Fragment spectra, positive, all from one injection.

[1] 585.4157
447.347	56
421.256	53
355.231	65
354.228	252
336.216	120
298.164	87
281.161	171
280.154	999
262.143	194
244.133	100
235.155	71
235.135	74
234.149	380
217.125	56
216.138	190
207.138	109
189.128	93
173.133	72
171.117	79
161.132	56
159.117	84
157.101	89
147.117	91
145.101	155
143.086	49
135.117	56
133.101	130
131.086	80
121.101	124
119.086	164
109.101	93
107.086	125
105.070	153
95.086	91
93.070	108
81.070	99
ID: Small ions: 173.133 C13H17+, 171.117 C13H15+, 161.132 C12H17+, 159.117 C12H15+, 157.101 C12H13+, 147.117 C11H15+, 145.101 C11H13+, 135.117 C10H15+, 133.101 C10H13+, 131.086 C10H11+, 121.101 C9H13+, 119.086 C9H11+, 109.101 C8H13+, 107.086 C8H11+, 105.070 C8H9+, 95.086 C7H11+, 93.070 C7H9+, 81.070 C6H9+. Retention 5.7 min.

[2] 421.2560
421.256	999	C22H38NaO6+ precursor
377.334	28
254.138	82
236.128	54
208.136	30
199.086	39
198.084	44
195.123	154	C8H19O5+
190.125	30
172.141	148
171.138	683	C10H19O2+
171.118	33	C13H15+
163.112	51	C11H15O+
157.103	28
155.070	50	C8H11O3+
149.023	48	C8H5O3+
145.101	44	C11H13+
143.087	30
133.086	57
119.087	41
109.102	49
107.087	34	C8H11+
105.070	35	C8H9+
95.086	32	C7H11+
93.071	31	C7H9+
89.060	101
87.045	34	C4H7O2+
85.101	47	C6H13+
81.071	34	C6H9+
ID: Likely formula C22H38O6 ([M+Na]+, ion C22H38NaO6+). Another ion of the same compound would help confirm this. Estimated probability 0.87. Retention 5.7 min.

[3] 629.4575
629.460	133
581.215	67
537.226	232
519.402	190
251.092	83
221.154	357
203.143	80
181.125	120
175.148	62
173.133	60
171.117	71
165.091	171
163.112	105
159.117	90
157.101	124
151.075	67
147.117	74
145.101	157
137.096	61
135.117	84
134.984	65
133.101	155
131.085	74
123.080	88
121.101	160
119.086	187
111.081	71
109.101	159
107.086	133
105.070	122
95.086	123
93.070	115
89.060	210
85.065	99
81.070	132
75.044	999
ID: Ranked ion formulas (unconfirmed): C42H61O4+ (score 0.41, explains 90%). Small ions: 173.133 C13H17+, 171.117 C13H15+, 159.117 C12H15+, 157.101 C12H13+, 147.117 C11H15+, 145.101 C11H13+, 137.096 C9H13O+, 135.117 C10H15+, 133.101 C10H13+, 131.085 C10H11+, 121.101 C9H13+, 119.086 C9H11+, 109.101 C8H13+, 107.086 C8H11+, 105.070 C8H9+, 95.086 C7H11+, 93.070 C7H9+, 89.060 C4H9O2+, 81.070 C6H9+, 75.044 C3H7O2+. Often a marker: 89.060 (polyethylene glycol unit); isomers are possible. Retention 5.7 min.

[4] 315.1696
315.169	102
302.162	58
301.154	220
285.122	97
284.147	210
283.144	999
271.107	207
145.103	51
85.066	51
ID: Ranked ion formulas (unconfirmed): C18H23N2O3+ (score 0.51, explains 75%). The first would be C18H22N2O3 as [M+H]+. If C18H23N2O3+: peaks explained: 301.154 C17H21N2O3+, 285.122 C16H17N2O3+, 283.144 C17H19N2O2+, 271.107 C15H15N2O3+, 85.066 C5H9O+. Neutral losses: CH4O to 283.144. Retention 5.7 min.

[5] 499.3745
440.337	55	C25H46NO5+ (loss of C2H5NO)
335.219	67	C15H31N2O6+
310.201	179	C17H28NO4+
255.142	161
254.139	999	C13H20NO4+
237.131	114
236.128	737	C13H18NO3+
218.118	66	C13H16NO2+
209.117	57	C12H17O3+
208.133	186	C12H18NO2+
198.076	44	C9H12NO4+
190.123	245	C12H16NO+
181.122	70	C11H17O2+
165.128	64	C11H17O+
165.088	44
163.112	127	C11H15O+
162.128	55	C11H16N+
107.049	40	C7H7O+
ID: Ion formula probably C27H51N2O6+. Estimated probability 0.61. Retention 5.7 min.

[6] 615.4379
615.444	281	C41H59O4+ precursor
221.157	830
209.133	285	C16H17+
197.133	328	C15H17+
185.133	288	C14H17+
183.117	359	C14H15+
181.122	322	C11H17O2+
173.133	307	C13H17+
171.117	490	C13H15+
169.101	337	C13H13+
165.091	376	C10H13O2+
163.112	347	C11H15O+
159.117	526	C12H15+
157.101	776	C12H13+
151.075	335	C9H11O2+
147.117	416	C11H15+
145.101	972	C11H13+
143.086	357	C11H11+
135.117	320	C10H15+
133.101	779	C10H13+
131.086	456	C10H11+
123.081	457	C8H11O+
121.101	778	C9H13+
119.086	999	C9H11+
111.080	308	C7H11O+
109.101	683	C8H13+
109.065	297	C7H9O+
107.086	676	C8H11+
105.070	647	C8H9+
95.086	521	C7H11+
95.049	348	C6H7O+
93.070	644	C7H9+
85.065	336	C5H9O+
83.086	325	C6H11+
81.070	491	C6H9+
75.044	516	C3H7O2+
ID: Ion formula probably C41H59O4+. Estimated probability 0.64. Retention 5.7 min.

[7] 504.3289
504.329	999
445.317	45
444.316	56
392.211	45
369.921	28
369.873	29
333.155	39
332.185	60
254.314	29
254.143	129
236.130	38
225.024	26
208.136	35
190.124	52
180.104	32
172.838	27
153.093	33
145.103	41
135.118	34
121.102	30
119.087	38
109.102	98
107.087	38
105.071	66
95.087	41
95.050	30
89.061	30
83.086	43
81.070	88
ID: Ion formula probably C27H47NNaO6+. A better scan would help confirm this. Retention 5.7 min.

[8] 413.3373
266.175	227
229.126	125
228.123	862	C11H18NO4+
211.116	107
210.113	660	C11H16NO3+
209.081	167	C11H13O4+
200.128	116	C10H18NO3+
197.133	88	C15H17+
183.120	87
182.118	329	C10H16NO2+
181.086	110	C10H13O3+
173.133	96	C13H17+
168.103	112	C9H14NO2+
164.107	200	C10H14NO+
159.119	90
157.101	152	C12H13+
155.107	142	C9H15O2+
150.091	102	C9H12NO+
145.101	197	C11H13+
143.086	110	C11H11+
137.096	120	C9H13O+
136.112	317	C9H14N+
135.117	86	C10H15+
135.080	136	C9H11O+
133.101	192	C10H13+
131.086	216	C10H11+
121.101	307	C9H13+
119.086	999	C9H11+
109.101	219	C8H13+
107.086	244	C8H11+
105.070	216	C8H9+
95.086	238	C7H11+
93.070	198	C7H9+
91.054	113	C7H7+
81.070	121	C6H9+
79.054	84	C6H7+
ID: Ion formula probably C23H45N2O4+. Another ion of the same compound would help confirm this. Estimated probability 0.56. Retention 5.7 min.

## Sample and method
Organism or sample type: Zea mays with Bacillus subtilis
Mass spectrometer: Q-Exactive
Preparation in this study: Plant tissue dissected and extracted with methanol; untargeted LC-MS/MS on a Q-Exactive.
Treatment: Bacillus subtilis inoculation
Material: corn plant tissue
Extract: methanol
Data set: Corn-Bacillus Interaction V
